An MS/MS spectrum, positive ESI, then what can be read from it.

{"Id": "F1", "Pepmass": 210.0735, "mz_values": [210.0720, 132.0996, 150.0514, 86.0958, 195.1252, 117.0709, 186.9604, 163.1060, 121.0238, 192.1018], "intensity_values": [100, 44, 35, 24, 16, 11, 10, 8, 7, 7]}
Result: Mass differences fit C2H4O2 to 150.0514. Small ions: 163.1060 C6H15N2O3+, 86.0958 C5H12N+. Often a marker: 86.0958 (leucine or isoleucine immonium); isomers are possible. It comes off at 31 s.

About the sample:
Source: Homo sapiens
Instrument: maXis
Preparation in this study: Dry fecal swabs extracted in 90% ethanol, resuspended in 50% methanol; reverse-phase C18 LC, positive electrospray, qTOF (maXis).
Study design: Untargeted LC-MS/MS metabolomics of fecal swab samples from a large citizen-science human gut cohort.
Material: feces
Clinical group: unhealthy (not otherwise specified)
Extract: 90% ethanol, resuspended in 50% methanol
Dataset: AmericanGut3K dataset
